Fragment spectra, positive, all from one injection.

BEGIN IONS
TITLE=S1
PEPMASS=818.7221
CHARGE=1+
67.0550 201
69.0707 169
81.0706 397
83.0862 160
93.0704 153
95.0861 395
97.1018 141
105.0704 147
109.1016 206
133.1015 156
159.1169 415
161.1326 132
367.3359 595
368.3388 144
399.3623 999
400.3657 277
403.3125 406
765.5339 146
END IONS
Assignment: Best ion formula, uncertain: C51H96NO6+. Estimated probability 0.51. Eluted at 12.2 min.
Peaks: 67.0550 C5H7+ | 69.0707 C5H9+ | 81.0706 C6H9+ | 83.0862 C6H11+ | 93.0704 C7H9+ | 95.0861 C7H11+ | 97.1018 C7H13+ | 105.0704 C8H9+ | 109.1016 C8H13+ | 133.1015 C10H13+ | 159.1169 C12H15+ | 161.1326 C12H17+ | 367.3359 C27H43+ | 399.3623 C28H47O+

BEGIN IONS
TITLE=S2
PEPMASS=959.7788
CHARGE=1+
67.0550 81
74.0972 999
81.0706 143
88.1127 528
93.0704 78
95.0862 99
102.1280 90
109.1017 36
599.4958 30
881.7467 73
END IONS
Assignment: Best ion formula, uncertain: C61H103N2O6+. This ion alone may not settle the call. Estimated probability 0.85. Eluted at 12.3 min.
Peaks: 67.0550 C5H7+ | 74.0972 C4H12N+ | 81.0706 C6H9+ | 88.1127 C5H14N+ | 93.0704 C7H9+ | 95.0862 C7H11+ | 102.1280 C6H16N+ | 881.7467 C60H97O4+ loss of CH6N2O2

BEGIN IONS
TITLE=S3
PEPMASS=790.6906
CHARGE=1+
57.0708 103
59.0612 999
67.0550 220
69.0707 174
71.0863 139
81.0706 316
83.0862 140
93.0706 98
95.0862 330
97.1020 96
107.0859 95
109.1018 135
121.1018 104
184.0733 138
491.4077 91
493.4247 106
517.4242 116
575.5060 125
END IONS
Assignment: The ion is C49H92NO6+. Likely class: Glycerolipids. Estimated probability 0.95. Eluted at 12.3 min.
Peaks: 57.0708 C4H9+ | 67.0550 C5H7+ | 69.0707 C5H9+ | 71.0863 C5H11+ | 81.0706 C6H9+ | 83.0862 C6H11+ | 93.0706 C7H9+ | 95.0862 C7H11+ | 97.1020 C7H13+ | 107.0859 C8H11+ | 109.1018 C8H13+ | 121.1018 C9H13+ | 184.0733 C9H12O4+• | 493.4247 C31H57O4+ | 517.4242 C33H57O4+ | 575.5060 C37H67O4+

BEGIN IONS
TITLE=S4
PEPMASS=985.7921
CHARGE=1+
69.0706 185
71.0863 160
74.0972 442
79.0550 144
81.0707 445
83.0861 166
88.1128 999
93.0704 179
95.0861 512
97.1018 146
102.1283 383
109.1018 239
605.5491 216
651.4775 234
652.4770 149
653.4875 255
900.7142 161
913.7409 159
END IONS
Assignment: Best ion formula, uncertain: C63H105N2O6+. This ion alone may not settle the call. Estimated probability 0.84. Eluted at 12.3 min.
Peaks: 69.0706 C5H9+ | 71.0863 C5H11+ | 74.0972 C4H12N+ | 79.0550 C6H7+ | 81.0707 C6H9+ | 83.0861 C6H11+ | 88.1128 C5H14N+ | 93.0704 C7H9+ | 95.0861 C7H11+ | 97.1018 C7H13+ | 102.1283 C6H16N+ | 109.1018 C8H13+ | 605.5491 C34H73N2O6+ | 651.4775 C40H63N2O5+ | 653.4875 C40H65N2O5+ | 900.7142 C58H94NO6+ loss of C5H11N | 913.7409 C59H97N2O5+ loss of C4H8O

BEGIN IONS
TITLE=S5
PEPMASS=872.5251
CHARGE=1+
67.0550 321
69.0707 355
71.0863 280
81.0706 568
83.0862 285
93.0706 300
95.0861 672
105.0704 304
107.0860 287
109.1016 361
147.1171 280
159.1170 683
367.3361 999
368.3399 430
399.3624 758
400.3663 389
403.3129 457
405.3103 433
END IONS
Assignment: Small ions: 159.1170 C12H15+, 147.1171 C11H15+, 109.1016 C8H13+, 107.0860 C8H11+, 105.0704 C8H9+, 95.0861 C7H11+, 93.0706 C7H9+, 83.0862 C6H11+, 81.0706 C6H9+, 71.0863 C5H11+, 69.0707 C5H9+, 67.0550 C5H7+. Eluted at 12.3 min.

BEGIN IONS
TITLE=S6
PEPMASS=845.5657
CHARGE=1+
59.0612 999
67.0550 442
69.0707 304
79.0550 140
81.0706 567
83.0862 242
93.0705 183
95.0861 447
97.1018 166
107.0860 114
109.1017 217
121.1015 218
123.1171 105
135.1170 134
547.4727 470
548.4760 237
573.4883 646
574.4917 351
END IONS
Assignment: Small ions: 135.1170 C10H15+, 123.1171 C9H15+, 121.1015 C9H13+, 109.1017 C8H13+, 107.0860 C8H11+, 97.1018 C7H13+, 95.0861 C7H11+, 93.0705 C7H9+, 83.0862 C6H11+, 81.0706 C6H9+, 79.0550 C6H7+, 69.0707 C5H9+, 67.0550 C5H7+, 59.0612 C2H7N2+. Eluted at 12.4 min.

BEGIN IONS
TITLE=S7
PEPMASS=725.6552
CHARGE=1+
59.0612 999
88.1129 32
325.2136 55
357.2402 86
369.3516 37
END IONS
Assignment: Best ion formula, uncertain: C47H85N2O3+. This ion alone may not settle the call. Estimated probability 0.81. Eluted at 12.5 min.
Peaks: 59.0612 C2H7N2+

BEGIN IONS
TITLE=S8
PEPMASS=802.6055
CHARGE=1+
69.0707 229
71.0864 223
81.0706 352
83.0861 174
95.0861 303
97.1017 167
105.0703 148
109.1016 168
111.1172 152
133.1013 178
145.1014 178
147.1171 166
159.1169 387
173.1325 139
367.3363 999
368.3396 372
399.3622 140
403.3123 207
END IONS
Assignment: Small ions: 159.1169 C12H15+, 147.1171 C11H15+, 145.1014 C11H13+, 133.1013 C10H13+, 111.1172 C8H15+, 109.1016 C8H13+, 105.0703 C8H9+, 97.1017 C7H13+, 95.0861 C7H11+, 83.0861 C6H11+, 81.0706 C6H9+, 71.0864 C5H11+, 69.0707 C5H9+. Eluted at 12.5 min.

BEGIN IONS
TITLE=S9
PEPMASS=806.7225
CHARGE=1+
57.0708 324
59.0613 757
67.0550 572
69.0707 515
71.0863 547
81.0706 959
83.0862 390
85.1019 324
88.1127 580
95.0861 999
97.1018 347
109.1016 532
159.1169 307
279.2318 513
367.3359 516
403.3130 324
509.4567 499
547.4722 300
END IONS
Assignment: Best ion formula, uncertain: C50H96NO6+. Estimated probability 0.65. Eluted at 12.6 min.
Peaks: 57.0708 C4H9+ | 67.0550 C5H7+ | 69.0707 C5H9+ | 71.0863 C5H11+ | 81.0706 C6H9+ | 83.0862 C6H11+ | 85.1019 C6H13+ | 95.0861 C7H11+ | 97.1018 C7H13+ | 109.1016 C8H13+ | 159.1169 C12H15+ | 279.2318 C18H31O2+ | 367.3359 C27H43+ | 509.4567 C32H61O4+ | 547.4722 C35H63O4+

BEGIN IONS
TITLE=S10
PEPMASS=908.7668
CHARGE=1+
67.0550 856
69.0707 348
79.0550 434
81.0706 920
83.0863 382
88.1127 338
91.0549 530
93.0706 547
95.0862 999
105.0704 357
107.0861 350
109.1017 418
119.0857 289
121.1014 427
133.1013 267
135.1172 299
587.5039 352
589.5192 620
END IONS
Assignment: Best ion formula, uncertain: C58H102NO6+. Estimated probability 0.77. Eluted at 12.6 min.
Peaks: 67.0550 C5H7+ | 69.0707 C5H9+ | 79.0550 C6H7+ | 81.0706 C6H9+ | 83.0863 C6H11+ | 91.0549 C7H7+ | 93.0706 C7H9+ | 95.0862 C7H11+ | 105.0704 C8H9+ | 107.0861 C8H11+ | 109.1017 C8H13+ | 119.0857 C9H11+ | 121.1014 C9H13+ | 133.1013 C10H13+ | 135.1172 C10H15+ | 587.5039 C38H67O4+ | 589.5192 C38H69O4+

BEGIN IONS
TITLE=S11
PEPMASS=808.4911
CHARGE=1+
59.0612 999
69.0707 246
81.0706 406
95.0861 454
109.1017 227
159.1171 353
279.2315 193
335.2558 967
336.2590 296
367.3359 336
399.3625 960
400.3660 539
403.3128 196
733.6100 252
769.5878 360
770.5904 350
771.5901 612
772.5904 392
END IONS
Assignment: Small ions: 159.1171 C12H15+, 109.1017 C8H13+, 95.0861 C7H11+, 81.0706 C6H9+, 69.0707 C5H9+, 59.0612 C2H7N2+. Eluted at 12.6 min.

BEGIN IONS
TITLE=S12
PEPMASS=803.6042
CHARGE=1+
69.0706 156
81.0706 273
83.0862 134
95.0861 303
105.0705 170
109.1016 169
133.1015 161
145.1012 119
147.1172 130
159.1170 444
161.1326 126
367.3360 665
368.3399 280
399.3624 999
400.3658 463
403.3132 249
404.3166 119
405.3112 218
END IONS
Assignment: Small ions: 161.1326 C12H17+, 159.1170 C12H15+, 147.1172 C11H15+, 145.1012 C11H13+, 133.1015 C10H13+, 109.1016 C8H13+, 105.0705 C8H9+, 95.0861 C7H11+, 83.0862 C6H11+, 81.0706 C6H9+, 69.0706 C5H9+. Eluted at 12.7 min.

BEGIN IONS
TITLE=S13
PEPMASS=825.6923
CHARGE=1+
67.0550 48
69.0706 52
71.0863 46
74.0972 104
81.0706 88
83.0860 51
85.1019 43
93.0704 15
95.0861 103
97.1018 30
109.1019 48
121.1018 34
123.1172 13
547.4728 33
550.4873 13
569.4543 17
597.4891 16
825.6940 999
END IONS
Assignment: The ion is C51H94NaO6+. Likely class: Glycerolipids. Estimated probability 0.93. Eluted at 12.7 min.
Peaks: 67.0550 C5H7+ | 69.0706 C5H9+ | 71.0863 C5H11+ | 81.0706 C6H9+ | 83.0860 C6H11+ | 85.1019 C6H13+ | 93.0704 C7H9+ | 95.0861 C7H11+ | 97.1018 C7H13+ | 109.1019 C8H13+ | 121.1018 C9H13+ | 123.1172 C9H15+ | 569.4543 C35H62NaO4+ | 597.4891 C37H66NaO4+ | 825.6940 precursor

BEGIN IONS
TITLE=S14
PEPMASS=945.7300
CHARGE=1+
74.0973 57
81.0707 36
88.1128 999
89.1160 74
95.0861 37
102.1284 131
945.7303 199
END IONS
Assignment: Small ions: 102.1284 C6H16N+, 88.1128 C5H14N+, 74.0973 C4H12N+. Eluted at 12.9 min.

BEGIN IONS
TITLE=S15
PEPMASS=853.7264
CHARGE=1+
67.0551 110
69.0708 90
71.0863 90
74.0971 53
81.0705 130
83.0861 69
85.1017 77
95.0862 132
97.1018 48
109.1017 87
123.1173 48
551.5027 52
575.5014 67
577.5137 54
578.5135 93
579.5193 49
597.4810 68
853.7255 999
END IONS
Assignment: Likely formula C53H98O6 ([M+Na]+, ion C53H98NaO6+). Estimated probability 0.71. Eluted at 13.0 min.
Peaks: 67.0551 C5H7+ | 69.0708 C5H9+ | 71.0863 C5H11+ | 81.0705 C6H9+ | 83.0861 C6H11+ | 85.1017 C6H13+ | 95.0862 C7H11+ | 97.1018 C7H13+ | 109.1017 C8H13+ | 123.1173 C9H15+ | 575.5014 C35H68NaO4+ | 853.7255 precursor

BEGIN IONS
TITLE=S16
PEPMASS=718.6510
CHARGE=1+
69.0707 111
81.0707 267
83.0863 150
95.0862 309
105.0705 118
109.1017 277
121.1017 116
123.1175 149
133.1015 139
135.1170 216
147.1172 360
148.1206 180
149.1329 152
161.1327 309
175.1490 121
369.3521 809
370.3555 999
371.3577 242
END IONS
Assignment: The ion is C49H84NO2+. Likely class: Steroids and steroid derivatives. Estimated probability 0.99. Eluted at 13.0 min.
Peaks: 69.0707 C5H9+ | 81.0707 C6H9+ | 83.0863 C6H11+ | 95.0862 C7H11+ | 105.0705 C8H9+ | 109.1017 C8H13+ | 121.1017 C9H13+ | 123.1175 C9H15+ | 133.1015 C10H13+ | 135.1170 C10H15+ | 147.1172 C11H15+ | 149.1329 C11H17+ | 161.1327 C12H17+ | 175.1490 C13H19+ | 369.3521 C27H45+

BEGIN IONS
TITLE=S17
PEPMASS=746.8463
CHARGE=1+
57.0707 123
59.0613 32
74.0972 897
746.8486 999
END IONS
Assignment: Small ions: 74.0972 C4H12N+, 57.0707 C4H9+. Tentative formulas, best first: C52H108N+ 0.46. Eluted at 13.0 min.

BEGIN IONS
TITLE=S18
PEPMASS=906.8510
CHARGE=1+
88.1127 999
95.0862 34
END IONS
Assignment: Best ion formula, uncertain: C57H112NO6+. Estimated probability 0.83. Eluted at 13.1 min.

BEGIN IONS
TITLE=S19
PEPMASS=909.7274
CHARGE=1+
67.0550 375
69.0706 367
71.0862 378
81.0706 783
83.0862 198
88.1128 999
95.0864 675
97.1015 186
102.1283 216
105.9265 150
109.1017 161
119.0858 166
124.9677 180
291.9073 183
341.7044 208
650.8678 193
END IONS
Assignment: The ion is C56H102KO6+. Likely class: Glycerolipids. This ion alone may not settle the call. Estimated probability 0.97. Eluted at 13.1 min.
Peaks: 67.0550 C5H7+ | 69.0706 C5H9+ | 71.0862 C5H11+ | 81.0706 C6H9+ | 83.0862 C6H11+ | 95.0864 C7H11+ | 97.1015 C7H13+ | 109.1017 C8H13+ | 119.0858 C9H11+

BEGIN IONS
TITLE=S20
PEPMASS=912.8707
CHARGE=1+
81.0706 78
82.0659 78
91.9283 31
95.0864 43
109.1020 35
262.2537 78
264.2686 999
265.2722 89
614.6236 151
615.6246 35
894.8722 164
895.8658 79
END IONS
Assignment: Best ion formula, uncertain: C60H114NO4+. Estimated probability 0.59. Eluted at 13.2 min.
Peaks: 81.0706 C6H9+ | 82.0659 C5H8N+ | 95.0864 C7H11+ | 262.2537 C18H32N+ | 264.2686 C18H34N+ | 614.6236 C42H80NO+ | 894.8722 C60H112NO3+ loss of H2O

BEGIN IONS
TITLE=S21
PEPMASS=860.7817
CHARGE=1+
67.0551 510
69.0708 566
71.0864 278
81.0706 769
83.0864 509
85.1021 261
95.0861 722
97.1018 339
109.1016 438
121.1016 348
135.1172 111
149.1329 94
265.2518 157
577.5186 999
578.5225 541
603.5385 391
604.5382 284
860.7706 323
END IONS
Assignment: Best ion formula, uncertain: C55H103O6+. Eluted at 13.2 min.

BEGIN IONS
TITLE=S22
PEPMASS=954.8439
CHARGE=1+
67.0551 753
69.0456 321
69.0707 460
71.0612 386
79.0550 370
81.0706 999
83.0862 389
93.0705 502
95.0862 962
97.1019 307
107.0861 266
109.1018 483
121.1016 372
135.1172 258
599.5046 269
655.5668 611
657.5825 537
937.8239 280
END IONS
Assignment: Best ion formula, uncertain: C61H112NO6+. Estimated probability 0.81. Eluted at 13.3 min.
Peaks: 67.0551 C5H7+ | 69.0707 C5H9+ | 79.0550 C6H7+ | 81.0706 C6H9+ | 83.0862 C6H11+ | 93.0705 C7H9+ | 95.0862 C7H11+ | 97.1019 C7H13+ | 107.0861 C8H11+ | 109.1018 C8H13+ | 121.1016 C9H13+ | 135.1172 C10H15+ | 599.5046 C39H67O4+ | 655.5668 C43H75O4+ | 657.5825 C43H77O4+ | 937.8239 C61H109O6+ loss of NH3

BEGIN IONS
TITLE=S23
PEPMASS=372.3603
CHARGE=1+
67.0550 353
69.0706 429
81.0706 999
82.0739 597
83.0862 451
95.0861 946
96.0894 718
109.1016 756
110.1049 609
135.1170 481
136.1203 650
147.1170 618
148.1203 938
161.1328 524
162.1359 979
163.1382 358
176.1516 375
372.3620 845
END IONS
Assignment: Small ions: 161.1328 C12H17+, 147.1170 C11H15+, 135.1170 C10H15+, 109.1016 C8H13+, 95.0861 C7H11+, 83.0862 C6H11+, 81.0706 C6H9+, 69.0706 C5H9+, 67.0550 C5H7+. Eluted at 13.5 min.

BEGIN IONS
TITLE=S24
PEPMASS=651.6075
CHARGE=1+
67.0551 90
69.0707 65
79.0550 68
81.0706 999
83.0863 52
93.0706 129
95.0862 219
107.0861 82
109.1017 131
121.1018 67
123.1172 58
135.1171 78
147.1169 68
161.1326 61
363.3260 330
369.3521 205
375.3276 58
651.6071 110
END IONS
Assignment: A weak lead: CE 18:1, C45H78O2, [M+H]+. Estimated probability 0.59. Eluted at 13.5 min.
Peaks: 67.0551 C5H7+ | 69.0707 C5H9+ | 79.0550 C6H7+ | 81.0706 C6H9+ | 83.0863 C6H11+ | 93.0706 C7H9+ | 95.0862 C7H11+ | 107.0861 C8H11+ | 109.1017 C8H13+ | 121.1018 C9H13+ | 123.1172 C9H15+ | 135.1171 C10H15+ | 147.1169 C11H15+ | 161.1326 C12H17+ | 363.3260 C24H43O2+ | 369.3521 C27H45+ | 375.3276 C25H43O2+ | 651.6071 precursor

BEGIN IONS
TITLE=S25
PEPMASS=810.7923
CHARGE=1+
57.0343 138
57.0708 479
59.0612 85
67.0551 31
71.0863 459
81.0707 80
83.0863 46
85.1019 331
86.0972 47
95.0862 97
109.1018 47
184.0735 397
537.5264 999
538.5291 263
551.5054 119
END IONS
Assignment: Small ions: 95.0862 C7H11+, 85.1019 C6H13+, 81.0707 C6H9+, 71.0863 C5H11+, 59.0612 C2H7N2+, 57.0708 C4H9+, 57.0343 C3H5O+. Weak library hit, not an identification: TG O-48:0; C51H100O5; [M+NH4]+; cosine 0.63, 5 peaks. Eluted at 13.6 min.

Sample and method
Run type: pooled QC
Data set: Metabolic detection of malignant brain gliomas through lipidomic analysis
